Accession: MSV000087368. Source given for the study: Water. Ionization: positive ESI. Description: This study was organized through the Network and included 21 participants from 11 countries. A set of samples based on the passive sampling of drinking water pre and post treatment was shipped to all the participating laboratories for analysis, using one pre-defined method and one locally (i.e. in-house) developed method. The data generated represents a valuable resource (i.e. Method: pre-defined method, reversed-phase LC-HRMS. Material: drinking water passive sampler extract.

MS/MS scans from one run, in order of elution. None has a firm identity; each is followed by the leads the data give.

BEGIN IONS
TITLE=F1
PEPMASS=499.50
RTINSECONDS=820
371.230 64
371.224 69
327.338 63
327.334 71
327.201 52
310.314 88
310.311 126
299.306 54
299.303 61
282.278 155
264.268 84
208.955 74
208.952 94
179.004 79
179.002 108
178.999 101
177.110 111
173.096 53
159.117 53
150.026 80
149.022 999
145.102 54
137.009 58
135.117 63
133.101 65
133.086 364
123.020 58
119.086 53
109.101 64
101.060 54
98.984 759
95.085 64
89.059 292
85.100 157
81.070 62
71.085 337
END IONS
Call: Small ions: 135.117 C10H15+, 119.086 C9H11+, 109.101 C8H13+, 81.070 C6H9+.

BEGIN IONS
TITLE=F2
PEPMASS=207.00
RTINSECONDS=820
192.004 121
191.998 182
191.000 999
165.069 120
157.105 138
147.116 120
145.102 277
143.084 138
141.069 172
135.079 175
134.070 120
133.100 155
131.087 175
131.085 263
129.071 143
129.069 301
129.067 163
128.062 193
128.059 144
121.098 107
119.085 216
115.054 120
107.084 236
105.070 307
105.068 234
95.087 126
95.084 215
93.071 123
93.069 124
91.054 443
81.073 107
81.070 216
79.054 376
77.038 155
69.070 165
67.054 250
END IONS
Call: No confident match or formula.

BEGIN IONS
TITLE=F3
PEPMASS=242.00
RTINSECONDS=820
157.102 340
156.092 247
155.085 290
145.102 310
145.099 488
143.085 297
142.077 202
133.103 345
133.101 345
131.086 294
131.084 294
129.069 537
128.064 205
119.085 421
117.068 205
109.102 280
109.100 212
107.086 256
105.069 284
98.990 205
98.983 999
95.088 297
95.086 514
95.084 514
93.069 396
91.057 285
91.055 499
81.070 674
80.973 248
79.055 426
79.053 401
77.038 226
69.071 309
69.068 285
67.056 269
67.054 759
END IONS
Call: No confident match or formula.

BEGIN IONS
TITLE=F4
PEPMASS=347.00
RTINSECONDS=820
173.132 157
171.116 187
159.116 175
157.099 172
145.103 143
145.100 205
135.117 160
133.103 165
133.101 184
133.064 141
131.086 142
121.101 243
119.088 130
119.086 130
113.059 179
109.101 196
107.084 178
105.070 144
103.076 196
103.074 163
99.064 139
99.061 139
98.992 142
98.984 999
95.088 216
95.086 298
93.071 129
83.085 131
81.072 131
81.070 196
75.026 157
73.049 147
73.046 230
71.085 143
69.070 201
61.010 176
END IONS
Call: Small ions: 135.117 C10H15+, 131.086 C10H11+, 119.086 C9H11+, 113.059 C6H9O2+, 105.070 C8H9+, 103.076 C5H11O2+, 95.086 C7H11+, 83.085 C6H11+, 81.070 C6H9+, 69.070 C5H9+.

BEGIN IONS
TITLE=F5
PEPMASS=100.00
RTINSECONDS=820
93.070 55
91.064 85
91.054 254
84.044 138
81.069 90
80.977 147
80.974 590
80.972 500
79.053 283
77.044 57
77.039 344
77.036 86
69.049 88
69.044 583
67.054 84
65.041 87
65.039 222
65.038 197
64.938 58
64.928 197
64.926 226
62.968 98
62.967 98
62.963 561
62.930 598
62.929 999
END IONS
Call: No annotation.

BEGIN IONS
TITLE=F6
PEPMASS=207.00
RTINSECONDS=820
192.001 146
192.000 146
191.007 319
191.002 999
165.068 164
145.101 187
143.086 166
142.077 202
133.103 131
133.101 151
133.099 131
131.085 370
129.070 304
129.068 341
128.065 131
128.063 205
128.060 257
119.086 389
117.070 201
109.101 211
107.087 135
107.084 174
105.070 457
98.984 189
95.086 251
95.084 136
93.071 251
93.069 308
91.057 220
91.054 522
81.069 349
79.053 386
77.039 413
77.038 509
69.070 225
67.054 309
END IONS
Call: Unknown.

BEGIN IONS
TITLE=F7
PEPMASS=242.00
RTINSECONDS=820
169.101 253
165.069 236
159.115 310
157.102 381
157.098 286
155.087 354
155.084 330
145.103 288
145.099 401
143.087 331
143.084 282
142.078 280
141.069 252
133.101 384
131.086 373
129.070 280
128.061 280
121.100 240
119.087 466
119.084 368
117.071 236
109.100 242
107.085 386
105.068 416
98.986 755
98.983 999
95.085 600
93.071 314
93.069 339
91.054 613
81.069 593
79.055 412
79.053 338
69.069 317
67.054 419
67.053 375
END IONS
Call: No annotation.

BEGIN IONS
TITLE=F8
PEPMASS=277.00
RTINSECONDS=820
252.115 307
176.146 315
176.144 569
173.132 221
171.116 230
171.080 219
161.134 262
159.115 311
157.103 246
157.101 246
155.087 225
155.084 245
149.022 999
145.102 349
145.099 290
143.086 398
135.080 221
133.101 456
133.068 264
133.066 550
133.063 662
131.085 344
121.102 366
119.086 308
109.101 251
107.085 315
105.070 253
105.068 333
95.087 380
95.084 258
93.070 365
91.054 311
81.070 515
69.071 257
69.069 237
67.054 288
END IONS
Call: Small ions: 93.070 C7H9+, 91.054 C7H7+, 67.054 C5H7+.

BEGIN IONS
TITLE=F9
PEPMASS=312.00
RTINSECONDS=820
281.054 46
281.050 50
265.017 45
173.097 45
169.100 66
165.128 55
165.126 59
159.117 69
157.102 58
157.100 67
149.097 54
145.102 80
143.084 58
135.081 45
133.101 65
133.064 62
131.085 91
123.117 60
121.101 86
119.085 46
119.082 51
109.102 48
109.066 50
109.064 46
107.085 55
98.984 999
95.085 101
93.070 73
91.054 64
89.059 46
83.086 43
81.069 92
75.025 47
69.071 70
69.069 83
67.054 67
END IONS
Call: Small ions: 107.085 C8H11+, 93.070 C7H9+, 91.054 C7H7+.

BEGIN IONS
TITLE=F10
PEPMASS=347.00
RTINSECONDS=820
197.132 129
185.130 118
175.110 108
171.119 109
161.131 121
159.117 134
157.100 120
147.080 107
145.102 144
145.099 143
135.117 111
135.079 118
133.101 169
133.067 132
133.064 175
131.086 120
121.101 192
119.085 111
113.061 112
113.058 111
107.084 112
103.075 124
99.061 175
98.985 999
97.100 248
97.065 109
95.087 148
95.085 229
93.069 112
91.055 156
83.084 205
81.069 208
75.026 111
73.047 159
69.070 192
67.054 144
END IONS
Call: Small ions: 135.117 C10H15+, 131.086 C10H11+, 121.101 C9H13+, 97.065 C6H9O+, 69.070 C5H9+.

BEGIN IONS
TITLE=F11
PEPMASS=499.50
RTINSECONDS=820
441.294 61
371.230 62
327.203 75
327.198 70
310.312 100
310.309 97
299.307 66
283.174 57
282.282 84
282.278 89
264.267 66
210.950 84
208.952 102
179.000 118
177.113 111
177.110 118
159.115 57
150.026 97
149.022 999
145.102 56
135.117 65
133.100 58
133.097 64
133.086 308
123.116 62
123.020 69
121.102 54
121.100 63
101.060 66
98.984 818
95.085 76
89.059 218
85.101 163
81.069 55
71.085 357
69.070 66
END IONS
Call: Small ions: 135.117 C10H15+, 101.060 C5H9O2+, 85.101 C6H13+, 69.070 C5H9+.

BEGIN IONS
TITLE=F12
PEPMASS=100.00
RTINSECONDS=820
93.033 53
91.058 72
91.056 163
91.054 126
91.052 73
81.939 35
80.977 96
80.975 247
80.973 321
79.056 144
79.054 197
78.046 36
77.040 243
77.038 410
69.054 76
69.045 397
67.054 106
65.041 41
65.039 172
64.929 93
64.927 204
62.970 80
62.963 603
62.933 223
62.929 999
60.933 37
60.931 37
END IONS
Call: Unassigned.

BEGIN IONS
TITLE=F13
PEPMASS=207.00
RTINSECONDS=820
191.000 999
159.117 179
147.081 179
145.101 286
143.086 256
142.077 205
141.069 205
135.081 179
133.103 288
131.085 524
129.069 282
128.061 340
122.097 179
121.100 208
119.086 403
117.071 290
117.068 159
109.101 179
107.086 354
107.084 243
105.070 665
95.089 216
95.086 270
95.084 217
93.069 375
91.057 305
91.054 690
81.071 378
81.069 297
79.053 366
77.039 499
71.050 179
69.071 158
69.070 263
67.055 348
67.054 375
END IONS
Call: Unassigned.

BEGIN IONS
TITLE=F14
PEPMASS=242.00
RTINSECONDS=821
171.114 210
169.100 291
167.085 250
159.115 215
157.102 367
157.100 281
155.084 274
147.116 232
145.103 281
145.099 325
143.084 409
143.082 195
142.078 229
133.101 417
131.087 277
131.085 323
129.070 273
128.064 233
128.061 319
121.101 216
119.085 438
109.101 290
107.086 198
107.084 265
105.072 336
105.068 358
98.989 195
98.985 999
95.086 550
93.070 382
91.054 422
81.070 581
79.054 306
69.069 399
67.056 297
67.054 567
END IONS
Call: No confident match or formula.

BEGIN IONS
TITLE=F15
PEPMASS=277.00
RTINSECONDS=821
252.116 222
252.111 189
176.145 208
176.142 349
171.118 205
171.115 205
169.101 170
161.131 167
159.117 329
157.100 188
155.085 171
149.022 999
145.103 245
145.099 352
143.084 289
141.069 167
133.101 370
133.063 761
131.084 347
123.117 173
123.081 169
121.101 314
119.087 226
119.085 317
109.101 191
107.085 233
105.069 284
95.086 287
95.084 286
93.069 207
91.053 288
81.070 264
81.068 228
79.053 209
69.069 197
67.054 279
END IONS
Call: Small ions: 67.054 C5H7+.

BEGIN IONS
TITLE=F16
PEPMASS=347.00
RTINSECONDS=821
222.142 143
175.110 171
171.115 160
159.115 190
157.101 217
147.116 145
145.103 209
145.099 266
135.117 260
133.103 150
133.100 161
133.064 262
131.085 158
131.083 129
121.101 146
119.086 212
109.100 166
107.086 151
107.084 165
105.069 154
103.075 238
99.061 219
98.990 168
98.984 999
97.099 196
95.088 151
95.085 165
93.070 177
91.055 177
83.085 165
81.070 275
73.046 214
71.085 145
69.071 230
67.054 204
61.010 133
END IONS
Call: Small ions: 135.117 C10H15+, 121.101 C9H13+, 119.086 C9H11+, 93.070 C7H9+, 83.085 C6H11+, 81.070 C6H9+.
